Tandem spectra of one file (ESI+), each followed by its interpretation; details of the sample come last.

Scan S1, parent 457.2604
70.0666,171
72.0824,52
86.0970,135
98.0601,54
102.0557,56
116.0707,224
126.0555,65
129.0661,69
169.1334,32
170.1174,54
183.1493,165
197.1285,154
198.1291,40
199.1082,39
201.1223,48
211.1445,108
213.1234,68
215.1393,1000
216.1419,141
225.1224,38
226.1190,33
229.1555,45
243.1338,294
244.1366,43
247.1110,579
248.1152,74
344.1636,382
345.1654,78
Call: Small ions: 129.0661 C5H9N2O2+, 126.0555 C6H8NO2+, 116.0707 C5H10NO2+, 102.0557 C4H8NO2+, 98.0601 C5H8NO+, 86.0970 C5H12N+. No confident formula. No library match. tR 2.9 min.

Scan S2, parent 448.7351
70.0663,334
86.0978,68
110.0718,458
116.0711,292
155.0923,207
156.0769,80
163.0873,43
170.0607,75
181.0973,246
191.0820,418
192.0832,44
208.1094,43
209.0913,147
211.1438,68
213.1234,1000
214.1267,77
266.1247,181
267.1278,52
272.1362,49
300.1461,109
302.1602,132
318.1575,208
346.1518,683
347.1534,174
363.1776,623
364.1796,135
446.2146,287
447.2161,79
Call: Small ions: 156.0769 C6H10N3O2+, 116.0711 C5H10NO2+, 110.0718 C5H8N3+. Commonly read as 110.0718 (histidine immonium), though other structures fit. No confident formula. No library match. tR 2.9 min.

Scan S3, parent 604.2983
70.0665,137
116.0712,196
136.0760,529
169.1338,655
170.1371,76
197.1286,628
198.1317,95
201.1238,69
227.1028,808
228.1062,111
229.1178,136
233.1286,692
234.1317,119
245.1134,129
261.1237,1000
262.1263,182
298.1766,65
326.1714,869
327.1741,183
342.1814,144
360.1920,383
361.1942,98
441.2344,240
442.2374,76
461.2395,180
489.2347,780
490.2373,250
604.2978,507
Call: Likely beta-casochemotide-1, CC(C)C(NC(=O)C1CCCN1C(=O)C(N)Cc1ccc(O)cc1)C(=O)NC(CCC(=O)O)C(=O)N1CCCC1C(=O)O or a close isomer (C29H41N5O9, [M+H]+). (p = 0.74). tR 2.9 min.
Possible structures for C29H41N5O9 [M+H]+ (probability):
beta-casochemotide-1, CC(C)C(NC(=O)C1CCCN1C(=O)C(N)Cc1ccc(O)cc1)C(=O)NC(CCC(=O)O)C(=O)N1CCCC1C(=O)O: 0.74
none of these: 0.26
Peaks:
116.0712 C5H10NO2+
136.0760 C8H10NO+
169.1338 C9H17N2O+
197.1286 C10H17N2O2+
201.1238 C9H17N2O3+
227.1028 C10H15N2O4+
229.1178 C8H15N5O3+•
233.1286 C13H17N2O2+
245.1134 C10H17N2O5+
261.1237 C14H17N2O3+
298.1766 C14H24N3O4+
326.1714 C15H24N3O5+
342.1814 C19H24N3O3+
360.1920 C19H26N3O4+
441.2344 C20H33N4O7+
461.2395 C23H33N4O6+
489.2347 C24H33N4O7+
604.2978 C29H42N5O9+ (precursor)

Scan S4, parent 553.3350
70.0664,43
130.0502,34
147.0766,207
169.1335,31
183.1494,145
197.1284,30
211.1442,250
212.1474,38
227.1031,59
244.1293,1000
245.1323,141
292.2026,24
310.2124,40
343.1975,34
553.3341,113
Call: [M+H]+ of C26H44N6O7; a weak lead is CC(C)CC(N)C(=O)N1CCCC1C(=O)NC(C(=O)N1CCCC1C(=O)NC(CCC(N)=O)C(=O)O)C(C)C or something close to it. (p = 0.54). tR 2.9 min.
Possible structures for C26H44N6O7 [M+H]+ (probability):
CC(C)CC(N)C(=O)N1CCCC1C(=O)NC(C(=O)N1CCCC1C(=O)NC(CCC(N)=O)C(=O)O)C(C)C: 0.54
CCC(C)C(N)C(=O)N1CCCC1C(=O)NC(C(=O)N1CCCC1C(=O)NC(CCC(N)=O)C(=O)O)C(C)C (in silico): 0.07
none of these: 0.39
Peaks:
147.0766 C5H11N2O3+
183.1494 C10H19N2O+
211.1442 C11H19N2O2+
227.1031 C10H15N2O4+
244.1293 C10H18N3O4+
310.2124 C16H28N3O3+
553.3341 C26H45N6O7+ (precursor)

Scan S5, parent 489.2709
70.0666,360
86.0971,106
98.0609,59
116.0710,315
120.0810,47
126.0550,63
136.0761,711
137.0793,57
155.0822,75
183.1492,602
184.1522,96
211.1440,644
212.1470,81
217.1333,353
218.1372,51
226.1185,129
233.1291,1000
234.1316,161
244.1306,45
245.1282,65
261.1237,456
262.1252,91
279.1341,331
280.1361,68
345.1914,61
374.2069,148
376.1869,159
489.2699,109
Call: [M+H]+ of C25H36N4O6; a weak lead is CC(C)CC(N)C(=O)N1CCCC1C(=O)NC(Cc1ccc(O)cc1)C(=O)N1CCCC1C(=O)O or something close to it. (p = 0.52). tR 3.1 min.
Possible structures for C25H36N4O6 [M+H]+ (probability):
CC(C)CC(N)C(=O)N1CCCC1C(=O)NC(Cc1ccc(O)cc1)C(=O)N1CCCC1C(=O)O: 0.34
CCC(C)C(N)C(=O)N1CCCC1C(=O)NC(Cc1ccc(O)cc1)C(=O)N1CCCC1C(=O)O (in silico): 0.06
none of these: 0.60
Peaks:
86.0971 C5H12N+
98.0609 C5H8NO+
116.0710 C5H10NO2+
120.0810 C8H10N+
126.0550 C6H8NO2+
136.0761 C8H10NO+
155.0822 C7H11N2O2+
183.1492 C10H19N2O+
211.1440 C11H19N2O2+
217.1333 C13H17N2O+
226.1185 C10H16N3O3+
233.1291 C13H17N2O2+
244.1306 C10H18N3O4+
245.1282 C14H17N2O2+
261.1237 C14H17N2O3+
279.1341 C14H19N2O4+
376.1869 C19H26N3O5+
489.2699 C25H37N4O6+ (precursor)

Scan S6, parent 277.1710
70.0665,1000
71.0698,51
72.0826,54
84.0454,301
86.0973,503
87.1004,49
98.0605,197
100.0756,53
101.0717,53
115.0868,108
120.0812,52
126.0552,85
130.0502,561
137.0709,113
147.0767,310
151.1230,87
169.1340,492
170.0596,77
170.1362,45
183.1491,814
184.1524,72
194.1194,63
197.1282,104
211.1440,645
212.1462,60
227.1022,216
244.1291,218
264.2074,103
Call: Small ions: 169.1340 C9H17N2O+, 120.0812 C8H10N+, 115.0868 C5H11N2O+, 101.0717 C4H9N2O+, 100.0756 C5H10NO+, 98.0605 C5H8NO+. No confident formula. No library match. tR 2.9 min.

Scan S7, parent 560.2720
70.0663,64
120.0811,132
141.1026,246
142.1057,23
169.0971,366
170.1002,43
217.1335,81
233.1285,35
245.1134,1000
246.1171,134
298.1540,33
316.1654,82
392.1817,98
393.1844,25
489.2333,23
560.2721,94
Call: Likely CC(N)C(=O)N1CCCC1C(=O)NC(Cc1ccccc1)C(=O)N1CCCC1C(=O)NC(CCC(=O)O)C(=O)O or a close isomer (C27H37N5O8, [M+H]+). (p = 0.78). tR 2.9 min.
Possible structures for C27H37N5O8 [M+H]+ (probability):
CC(N)C(=O)N1CCCC1C(=O)NC(Cc1ccccc1)C(=O)N1CCCC1C(=O)NC(CCC(=O)O)C(=O)O: 0.78
none of these: 0.22
Peaks:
120.0811 C8H10N+
141.1026 C7H13N2O+
169.0971 C8H13N2O2+
217.1335 C13H17N2O+
245.1134 C10H17N2O5+
316.1654 C17H22N3O3+
392.1817 C19H26N3O6+
560.2721 C27H38N5O8+ (precursor)

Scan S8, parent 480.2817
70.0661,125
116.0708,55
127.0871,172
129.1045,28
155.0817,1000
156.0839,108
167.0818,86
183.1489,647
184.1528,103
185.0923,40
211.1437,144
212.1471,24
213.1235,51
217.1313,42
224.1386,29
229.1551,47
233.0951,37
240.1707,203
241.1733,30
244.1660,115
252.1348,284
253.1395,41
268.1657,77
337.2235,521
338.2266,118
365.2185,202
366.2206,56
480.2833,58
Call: [M+H]+ of C23H37N5O6; a weak lead is CCC(C)C(NC(=O)C1CCCN1C(=O)CNC(=O)C1CCCN1)C(=O)N1CCCC1C(=O)O or something close to it. (p = 0.55). tR 3.0 min.
Possible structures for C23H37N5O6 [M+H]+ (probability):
CCC(C)C(NC(=O)C1CCCN1C(=O)CNC(=O)C1CCCN1)C(=O)N1CCCC1C(=O)O: 0.55
CC(C)CC(NC(=O)C1CCCN1C(=O)CNC(=O)C1CCCN1)C(=O)N1CCCC1C(=O)O (in silico): 0.03
none of these: 0.42
Peaks:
70.0661 C4H8N+
116.0708 C5H10NO2+
127.0871 C6H11N2O+
155.0817 C7H11N2O2+
167.0818 C8H11N2O2+
183.1489 C10H19N2O+
211.1437 C11H19N2O2+
213.1235 C10H17N2O3+
229.1551 C11H21N2O3+
240.1707 C12H22N3O2+
244.1660 C11H22N3O3+
252.1348 C12H18N3O3+
268.1657 C13H22N3O3+
337.2235 C17H29N4O3+
365.2185 C18H29N4O4+
480.2833 C23H38N5O6+ (precursor)

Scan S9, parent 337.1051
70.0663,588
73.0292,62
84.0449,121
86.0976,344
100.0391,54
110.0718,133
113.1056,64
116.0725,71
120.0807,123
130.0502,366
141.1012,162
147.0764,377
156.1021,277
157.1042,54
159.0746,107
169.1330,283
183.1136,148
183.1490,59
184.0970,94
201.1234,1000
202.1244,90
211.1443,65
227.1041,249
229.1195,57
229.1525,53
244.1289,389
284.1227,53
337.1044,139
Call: Small ions: 156.1021 C8H14NO2+, 147.0764 C5H11N2O3+, 130.0502 C5H8NO3+, 120.0807 C8H10N+, 110.0718 C5H8N3+, 100.0391 C4H6NO2+, 84.0449 C4H6NO+. No confident formula. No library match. tR 3.1 min.

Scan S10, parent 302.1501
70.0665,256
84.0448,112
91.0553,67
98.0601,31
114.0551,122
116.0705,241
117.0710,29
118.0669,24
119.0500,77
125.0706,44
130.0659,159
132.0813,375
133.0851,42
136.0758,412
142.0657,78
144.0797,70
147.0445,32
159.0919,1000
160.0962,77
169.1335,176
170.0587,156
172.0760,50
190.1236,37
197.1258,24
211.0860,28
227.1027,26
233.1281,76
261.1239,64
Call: Likely trp-pro, NC(Cc1c[nH]c2ccccc12)C(=O)N1CCCC1C(=O)O or a close isomer (C16H19N3O3, [M+H]+). Likely class: Carboxylic acids and derivatives. (p = 0.79). tR 2.8 min.
Possible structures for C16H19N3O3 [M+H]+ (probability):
trp-pro, NC(Cc1c[nH]c2ccccc12)C(=O)N1CCCC1C(=O)O: 0.79
none of these: 0.21
Peaks:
84.0448 C4H6NO+
91.0553 C7H7+
114.0551 C5H8NO2+
116.0705 C5H10NO2+
119.0500 C8H7O+
125.0706 C6H9N2O+
130.0659 C9H8N+
132.0813 C9H10N+
136.0758 C8H10NO+
142.0657 C10H8N+
159.0919 C10H11N2+
172.0760 C11H10NO+
233.1281 C13H17N2O2+ (C3H3NO lost)
261.1239 C14H17N2O3+ (C2H3N lost)

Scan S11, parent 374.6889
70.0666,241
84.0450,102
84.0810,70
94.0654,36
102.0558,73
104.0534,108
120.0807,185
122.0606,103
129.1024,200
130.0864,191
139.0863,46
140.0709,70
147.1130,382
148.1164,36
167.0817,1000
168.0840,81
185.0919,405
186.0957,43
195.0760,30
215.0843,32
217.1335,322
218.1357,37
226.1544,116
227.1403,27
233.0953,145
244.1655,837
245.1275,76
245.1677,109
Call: Small ions: 167.0817 C8H11N2O2+, 147.1130 C6H15N2O2+, 140.0709 C7H10NO2+, 130.0864 C6H12NO2+, 129.1024 C6H13N2O+, 122.0606 C7H8NO+, 120.0807 C8H10N+, 84.0810 C5H10N+, 84.0450 C4H6NO+. Commonly read as 120.0807 (phenylalanine immonium), though other structures fit. No confident formula. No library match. tR 3.0 min.

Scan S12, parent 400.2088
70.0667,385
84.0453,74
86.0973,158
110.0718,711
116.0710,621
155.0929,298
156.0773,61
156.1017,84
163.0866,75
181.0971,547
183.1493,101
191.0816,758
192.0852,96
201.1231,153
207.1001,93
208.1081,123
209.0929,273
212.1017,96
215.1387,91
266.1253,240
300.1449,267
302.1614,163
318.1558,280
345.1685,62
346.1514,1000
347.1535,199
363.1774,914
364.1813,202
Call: Small ions: 163.0866 C9H11N2O+, 156.0773 C6H10N3O2+, 155.0929 C6H11N4O+, 116.0710 C5H10NO2+, 110.0718 C5H8N3+. Commonly read as 110.0718 (histidine immonium), though other structures fit. No confident formula. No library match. tR 3.0 min.

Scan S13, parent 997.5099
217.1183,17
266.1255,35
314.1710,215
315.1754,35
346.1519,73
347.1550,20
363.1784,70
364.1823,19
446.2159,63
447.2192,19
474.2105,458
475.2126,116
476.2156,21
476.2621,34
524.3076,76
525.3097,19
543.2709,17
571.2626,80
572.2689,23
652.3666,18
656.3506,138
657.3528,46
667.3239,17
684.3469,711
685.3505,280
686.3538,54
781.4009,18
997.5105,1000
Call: Likely formula C46H68N12O13 ([M+H]+, ion C46H69N12O13+). (p = 0.73). tR 3.0 min.
Possible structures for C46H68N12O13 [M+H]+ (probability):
CC(C)CC(NC(=O)C1CCCN1C(=O)C(CCC(N)=O)NC(=O)C(Cc1cnc[nH]1)NC(=O)C1CCCN1C(=O)C1CCC(=O)N1)C(=O)N1CCCC1C(=O)N1CCCC1C(=O)NC(C(=O)O)C(C)O (in silico): 0.08
CCC(C)C(NC(=O)C1CCCN1C(=O)C(CCC(N)=O)NC(=O)C(Cc1cnc[nH]1)NC(=O)C1CCCN1C(=O)C1CCC(=O)N1)C(=O)N1CCCC1C(=O)N1CCCC1C(=O)NC(C(=O)O)C(C)O (in silico): 0.03
none of these: 0.89
Peaks:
266.1255 C11H16N5O3+
314.1710 C14H24N3O5+
346.1519 C16H20N5O4+
363.1784 C16H23N6O4+
997.5105 C46H69N12O13+ (precursor)

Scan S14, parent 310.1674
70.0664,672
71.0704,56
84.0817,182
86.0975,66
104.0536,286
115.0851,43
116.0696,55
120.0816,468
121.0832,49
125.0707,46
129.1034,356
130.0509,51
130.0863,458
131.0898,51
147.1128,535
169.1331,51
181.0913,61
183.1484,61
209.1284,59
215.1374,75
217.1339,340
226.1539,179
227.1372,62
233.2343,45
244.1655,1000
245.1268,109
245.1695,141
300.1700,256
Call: Small ions: 130.0863 C6H12NO2+, 120.0816 C8H10N+. Commonly read as 120.0816 (phenylalanine immonium), though other structures fit. No confident formula. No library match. tR 2.9 min.

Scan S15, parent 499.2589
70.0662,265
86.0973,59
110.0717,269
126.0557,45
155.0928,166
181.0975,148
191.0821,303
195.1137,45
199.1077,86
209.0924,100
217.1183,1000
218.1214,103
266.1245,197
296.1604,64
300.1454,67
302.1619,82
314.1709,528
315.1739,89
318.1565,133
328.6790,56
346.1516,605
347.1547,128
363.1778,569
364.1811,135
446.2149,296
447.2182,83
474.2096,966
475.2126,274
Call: Small ions: 155.0928 C6H11N4O+, 110.0717 C5H8N3+. Commonly read as 110.0717 (histidine immonium), though other structures fit. No confident formula. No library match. tR 2.9 min.

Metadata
Sample origin: Homo sapiens
Mass spectrometer: maXis
Clinical group: preterm infant
Material: milk feed
Method: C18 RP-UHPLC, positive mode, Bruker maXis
Project: CMI - IPH - The Association Between Milk Feedings in the Preterm Population
Repository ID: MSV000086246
